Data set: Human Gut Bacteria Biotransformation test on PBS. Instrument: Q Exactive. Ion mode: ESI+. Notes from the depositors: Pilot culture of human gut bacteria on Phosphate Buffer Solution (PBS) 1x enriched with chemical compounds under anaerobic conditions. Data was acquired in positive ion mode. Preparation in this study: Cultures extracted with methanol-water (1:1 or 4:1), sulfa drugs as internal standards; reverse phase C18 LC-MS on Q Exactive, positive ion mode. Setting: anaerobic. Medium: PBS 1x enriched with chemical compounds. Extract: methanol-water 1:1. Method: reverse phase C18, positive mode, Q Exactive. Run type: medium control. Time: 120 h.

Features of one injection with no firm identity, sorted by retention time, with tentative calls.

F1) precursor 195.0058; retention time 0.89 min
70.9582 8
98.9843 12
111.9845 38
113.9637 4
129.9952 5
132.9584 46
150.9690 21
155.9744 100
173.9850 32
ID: Reads as inorganic or metal-containing ion.

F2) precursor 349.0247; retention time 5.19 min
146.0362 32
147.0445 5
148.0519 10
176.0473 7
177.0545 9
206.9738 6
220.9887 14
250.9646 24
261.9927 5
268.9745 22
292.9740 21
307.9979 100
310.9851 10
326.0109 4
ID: Candidate ion formulas, none certain: C13H9N4O6S+, score 0.09. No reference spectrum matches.

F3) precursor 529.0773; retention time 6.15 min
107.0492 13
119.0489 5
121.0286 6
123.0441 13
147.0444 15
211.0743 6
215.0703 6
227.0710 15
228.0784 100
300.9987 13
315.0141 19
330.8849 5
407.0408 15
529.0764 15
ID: Candidate ion formulas, none certain: C28H17O11+, score 0.88. Top candidate: [M+H]+ of C28H16O11. Under C28H17O11+: main product ions: 407.0408 C21H11O9+, 147.0444 C9H7O2+, 121.0286 C7H5O2+, 119.0489 C8H7O+. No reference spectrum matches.

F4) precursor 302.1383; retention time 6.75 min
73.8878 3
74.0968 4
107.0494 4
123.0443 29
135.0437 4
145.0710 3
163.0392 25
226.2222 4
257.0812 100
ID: Mass differences fit C2H7N to 257.0812. Candidate ion formulas, none certain: C17H20NO4+, score 0.51. Top candidate: [M+H]+ of C17H19NO4. Under C17H20NO4+: main product ions: 257.0812 C15H13O4+, 163.0392 C9H7O3+, 135.0437 C8H7O2+, 123.0443 C7H7O2+. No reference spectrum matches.

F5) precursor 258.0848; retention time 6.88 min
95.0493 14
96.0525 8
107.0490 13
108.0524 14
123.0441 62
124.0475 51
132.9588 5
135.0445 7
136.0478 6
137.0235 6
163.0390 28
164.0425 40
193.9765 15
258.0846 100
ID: Ion formula probably C15H13O4+. The selected precursor is its M+1 isotope peak.

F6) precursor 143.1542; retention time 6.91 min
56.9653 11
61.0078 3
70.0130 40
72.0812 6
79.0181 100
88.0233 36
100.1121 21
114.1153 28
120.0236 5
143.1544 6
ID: Ion formula probably C8H19N2+. A better scan would help confirm this. Much of the strong signal is not assigned to this ion.

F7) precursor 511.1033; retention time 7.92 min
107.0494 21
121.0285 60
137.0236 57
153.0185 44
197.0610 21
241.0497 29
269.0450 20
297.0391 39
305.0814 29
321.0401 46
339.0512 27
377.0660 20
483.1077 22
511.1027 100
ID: C29H19O9+; most likely C29H18O9 as [M+H]+. No structure assigned.
Peaks:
107.0494: C7H7O+
121.0285: C7H5O2+
137.0236: C7H5O3+
153.0185: C7H5O4+
241.0497: C14H9O4+
269.0450: C15H9O5+
297.0391: C16H9O6+
305.0814: C19H13O4+
339.0512: C18H11O7+
377.0660: C21H13O7+
483.1077: C28H19O8+
511.1027: precursor

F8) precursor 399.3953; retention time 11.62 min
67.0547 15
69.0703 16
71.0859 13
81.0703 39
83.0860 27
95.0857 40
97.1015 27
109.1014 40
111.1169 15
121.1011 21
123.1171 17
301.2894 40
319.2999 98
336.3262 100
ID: Candidate ion formulas, none certain: C24H51N2O2+, score 0.51. Top candidate: [M+H]+ of C24H50N2O2. Under C24H51N2O2+: assigned ions: 336.3262 C22H42NO+, 123.1171 C9H15+, 121.1011 C9H13+, 111.1169 C8H15+, 109.1014 C8H13+, 97.1015 C7H13+, 95.0857 C7H11+, 83.0860 C6H11+, 81.0703 C6H9+, 71.0859 C5H11+, 69.0703 C5H9+, 67.0547 C5H7+. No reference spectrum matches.

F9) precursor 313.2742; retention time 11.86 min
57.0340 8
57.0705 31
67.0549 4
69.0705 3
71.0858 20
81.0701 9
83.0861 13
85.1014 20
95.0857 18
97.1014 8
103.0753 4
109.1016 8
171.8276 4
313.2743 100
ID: Probably MG 16:0, C19H38O4, as [M+H-H2O]+.
Peaks:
57.0340: C3H5O+
57.0705: C4H9+
67.0549: C5H7+
69.0705: C5H9+
71.0858: C5H11+
81.0701: C6H9+
83.0861: C6H11+
85.1014: C6H13+
95.0857: C7H11+
97.1014: C7H13+
103.0753: C5H11O2+
109.1016: C8H13+
313.2743: precursor

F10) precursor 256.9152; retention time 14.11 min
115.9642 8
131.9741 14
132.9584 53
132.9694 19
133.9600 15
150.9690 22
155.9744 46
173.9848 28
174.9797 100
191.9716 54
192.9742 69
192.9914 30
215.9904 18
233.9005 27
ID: Reads as inorganic or metal-containing ion.

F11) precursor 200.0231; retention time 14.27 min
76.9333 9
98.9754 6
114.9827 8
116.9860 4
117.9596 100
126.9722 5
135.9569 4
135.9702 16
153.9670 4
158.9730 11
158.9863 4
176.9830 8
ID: Reads as inorganic or metal-containing ion.

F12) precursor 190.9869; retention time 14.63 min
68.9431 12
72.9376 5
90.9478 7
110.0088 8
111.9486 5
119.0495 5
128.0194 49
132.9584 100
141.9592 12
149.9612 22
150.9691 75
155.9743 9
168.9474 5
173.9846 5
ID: Reads as inorganic or metal-containing ion.

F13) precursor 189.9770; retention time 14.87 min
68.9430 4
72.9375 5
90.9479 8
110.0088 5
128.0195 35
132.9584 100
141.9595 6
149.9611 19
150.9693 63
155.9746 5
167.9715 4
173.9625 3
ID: Reads as inorganic or metal-containing ion.

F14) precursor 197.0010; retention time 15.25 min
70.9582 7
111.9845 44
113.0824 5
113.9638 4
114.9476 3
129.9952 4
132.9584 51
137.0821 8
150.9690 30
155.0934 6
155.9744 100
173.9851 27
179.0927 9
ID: Reads as inorganic or metal-containing ion.
